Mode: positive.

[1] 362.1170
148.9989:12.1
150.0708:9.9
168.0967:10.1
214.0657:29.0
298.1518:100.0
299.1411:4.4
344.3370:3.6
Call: The ion is C17H20N3O4S+. A better scan would help confirm this. Some main peaks are unassigned, so the spectrum may be mixed. It comes off at 3.0 min.

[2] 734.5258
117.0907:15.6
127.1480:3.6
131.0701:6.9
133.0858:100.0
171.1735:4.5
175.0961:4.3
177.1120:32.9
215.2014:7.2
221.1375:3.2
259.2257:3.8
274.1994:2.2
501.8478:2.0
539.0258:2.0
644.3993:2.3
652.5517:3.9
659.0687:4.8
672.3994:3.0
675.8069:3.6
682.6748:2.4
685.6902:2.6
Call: Small ions: 133.0858 C6H13O3+, 131.0701 C6H11O3+, 117.0907 C6H13O2+. Often a marker: 133.0858 (polyethylene glycol unit); isomers are possible. It comes off at 4.9 min.

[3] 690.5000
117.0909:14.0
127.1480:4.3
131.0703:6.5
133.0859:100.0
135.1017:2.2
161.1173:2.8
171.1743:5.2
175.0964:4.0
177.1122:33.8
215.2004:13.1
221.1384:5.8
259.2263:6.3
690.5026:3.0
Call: [M+NH4]+ of C33H68O13; best candidate, uncertain: CCCCCCCCCOCCOCCOCCOCCOCCOCCOCCOCCOCCOCCOCCOCCO. Confidence 0.68. It comes off at 5.0 min.
Ranked candidates for C33H68O13 [M+NH4]+: CCCCCCCCCOCCOCCOCCOCCOCCOCCOCCOCCOCCOCCOCCOCCO: 0.68; something else: 0.32

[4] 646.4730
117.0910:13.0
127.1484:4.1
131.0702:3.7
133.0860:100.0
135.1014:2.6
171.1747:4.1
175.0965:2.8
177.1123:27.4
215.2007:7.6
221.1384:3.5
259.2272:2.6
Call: [M+NH4]+ of C31H64O12; best candidate, uncertain: CCCCCCCCCOCCOCCOCCOCCOCCOCCOCCOCCOCCOCCOCCO. Likely class: Organooxygen compounds. Confidence 0.61. It comes off at 5.0 min.
Ranked candidates for C31H64O12 [M+NH4]+: CCCCCCCCCOCCOCCOCCOCCOCCOCCOCCOCCOCCOCCOCCO: 0.61; something else: 0.39

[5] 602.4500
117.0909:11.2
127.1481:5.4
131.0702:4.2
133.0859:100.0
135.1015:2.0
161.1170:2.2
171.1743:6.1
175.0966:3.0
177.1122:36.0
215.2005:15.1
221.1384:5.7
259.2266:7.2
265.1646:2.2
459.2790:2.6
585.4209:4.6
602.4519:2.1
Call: Small ions: 171.1743 C11H23O+, 133.0859 C6H13O3+, 127.1481 C9H19+, 117.0909 C6H13O2+. Often a marker: 133.0859 (polyethylene glycol unit); isomers are possible. Candidate ion formulas, none certain: C35H60N3O5+ 0.49. It comes off at 5.1 min.

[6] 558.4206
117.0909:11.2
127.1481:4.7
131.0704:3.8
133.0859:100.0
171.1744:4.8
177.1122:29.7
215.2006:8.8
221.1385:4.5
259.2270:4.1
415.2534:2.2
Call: [M+NH4]+ of C27H56O10; best candidate, uncertain: CCCCCCCCCOCCOCCOCCOCCOCCOCCOCCOCCOCCO. Confidence 0.62. It comes off at 5.1 min.
Ranked candidates for C27H56O10 [M+NH4]+: CCCCCCCCCOCCOCCOCCOCCOCCOCCOCCOCCOCCO: 0.62; something else: 0.38

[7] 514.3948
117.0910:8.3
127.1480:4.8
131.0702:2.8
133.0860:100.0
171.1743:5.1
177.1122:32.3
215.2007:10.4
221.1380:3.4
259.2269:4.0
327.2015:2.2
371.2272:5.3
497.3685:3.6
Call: [M+NH4]+ of C25H52O9; best candidate, uncertain: CCCCCCCCCOCCOCCOCCOCCOCCOCCOCCOCCO. Likely class: Organooxygen compounds. Confidence 0.56. It comes off at 5.2 min.
Ranked candidates for C25H52O9 [M+NH4]+: CCCCCCCCCOCCOCCOCCOCCOCCOCCOCCOCCO: 0.56; something else: 0.44

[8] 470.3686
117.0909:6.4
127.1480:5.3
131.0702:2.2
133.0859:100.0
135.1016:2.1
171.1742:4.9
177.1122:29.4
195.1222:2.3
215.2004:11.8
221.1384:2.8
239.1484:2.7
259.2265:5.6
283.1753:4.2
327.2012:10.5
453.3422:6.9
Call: [M+NH4]+ of C23H48O8; best candidate, uncertain: CCCCCCCCCOCCOCCOCCOCCOCCOCCOCCO. Likely class: Organooxygen compounds. Confidence 0.54. It comes off at 5.3 min.
Ranked candidates for C23H48O8 [M+NH4]+: CCCCCCCCCOCCOCCOCCOCCOCCOCCOCCO: 0.54; something else: 0.46

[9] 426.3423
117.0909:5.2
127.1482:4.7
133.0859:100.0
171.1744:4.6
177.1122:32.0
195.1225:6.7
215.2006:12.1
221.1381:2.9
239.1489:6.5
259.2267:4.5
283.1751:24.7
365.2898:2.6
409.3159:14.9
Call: Precursor loses NH3 to 409.3159. [M+NH4]+ of C21H44O7; best candidate, uncertain: CCCCCCCCCOCCOCCOCCOCCOCCOCCO. Likely class: Organooxygen compounds. Confidence 0.53. It comes off at 5.4 min.
Ranked candidates for C21H44O7 [M+NH4]+: CCCCCCCCCOCCOCCOCCOCCOCCOCCO: 0.53; CC(C)CCCCCCOCCOCCOCCOCCOCCOCCO (in silico): 0.03; something else: 0.44

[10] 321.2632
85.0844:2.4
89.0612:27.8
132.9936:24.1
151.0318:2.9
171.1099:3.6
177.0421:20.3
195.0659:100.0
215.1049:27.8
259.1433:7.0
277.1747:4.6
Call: The ion is C17H37O5+. A better scan would help confirm this. Some main peaks are unassigned, so the spectrum may be mixed. It comes off at 5.7 min.

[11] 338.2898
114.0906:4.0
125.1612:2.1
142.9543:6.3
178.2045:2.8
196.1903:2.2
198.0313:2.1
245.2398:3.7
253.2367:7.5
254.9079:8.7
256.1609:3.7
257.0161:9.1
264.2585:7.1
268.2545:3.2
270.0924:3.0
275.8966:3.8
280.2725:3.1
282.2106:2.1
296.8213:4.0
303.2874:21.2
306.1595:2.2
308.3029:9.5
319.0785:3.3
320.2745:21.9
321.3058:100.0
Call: Tentative composition C17H40NO5+. Another ion of the same compound would help confirm this. Some main peaks are unassigned, so the spectrum may be mixed. It comes off at 5.7 min.

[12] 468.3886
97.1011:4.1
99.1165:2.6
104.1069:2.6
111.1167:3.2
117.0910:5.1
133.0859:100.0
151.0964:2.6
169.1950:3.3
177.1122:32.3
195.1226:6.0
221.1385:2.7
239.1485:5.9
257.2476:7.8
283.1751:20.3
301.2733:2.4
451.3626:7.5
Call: [M+NH4]+ of C24H50O7; a weak lead is Hexaethylene glycol monododecyl ether, CCCCCCCCCCCCOCCOCCOCCOCCOCCOCCO or something close to it. Confidence 0.56. It comes off at 7.4 min.
Ranked candidates for C24H50O7 [M+NH4]+: Hexaethylene glycol monododecyl ether, CCCCCCCCCCCCOCCOCCOCCOCCOCCOCCO: 0.56; something else: 0.44

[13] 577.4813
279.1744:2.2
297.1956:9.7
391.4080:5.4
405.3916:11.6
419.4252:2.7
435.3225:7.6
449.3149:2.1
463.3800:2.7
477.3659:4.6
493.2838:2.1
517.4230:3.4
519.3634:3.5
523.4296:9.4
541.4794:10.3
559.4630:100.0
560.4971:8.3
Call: Tentative composition C36H65O5+. It comes off at 10.7 min.

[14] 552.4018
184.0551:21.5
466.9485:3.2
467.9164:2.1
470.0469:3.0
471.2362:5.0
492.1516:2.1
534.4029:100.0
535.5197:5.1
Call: The ion is C28H59NO7P+. A better scan would help confirm this. Some main peaks are unassigned, so the spectrum may be mixed. It comes off at 11.3 min.

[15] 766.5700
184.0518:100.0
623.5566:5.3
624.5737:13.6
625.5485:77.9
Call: Tentative composition C44H81NO7P+. Likely class: Glycerophospholipids. A better scan would help confirm this. Confidence 0.77. It comes off at 18.8 min.

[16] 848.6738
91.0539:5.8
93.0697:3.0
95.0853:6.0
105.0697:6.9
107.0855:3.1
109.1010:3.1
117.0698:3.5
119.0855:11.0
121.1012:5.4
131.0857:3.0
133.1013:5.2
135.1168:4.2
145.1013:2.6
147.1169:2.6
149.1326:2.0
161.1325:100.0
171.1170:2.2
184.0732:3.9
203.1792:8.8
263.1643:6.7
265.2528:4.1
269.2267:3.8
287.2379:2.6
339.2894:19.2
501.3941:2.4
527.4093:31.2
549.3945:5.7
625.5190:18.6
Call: C54H90NO6+; most likely C54H86O6 as [M+NH4]+. No structure assigned. Likely class: Glycerolipids. Confidence 0.95. It comes off at 25.4 min.

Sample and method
Species: Homo sapiens
Mass spectrometer: LTQ Velos ETD
Sample: method: LC-MS/MS lipidomics positive mode; clinical group: undiagnosed disease network participant (proband or relative); material: blood plasma
Dataset: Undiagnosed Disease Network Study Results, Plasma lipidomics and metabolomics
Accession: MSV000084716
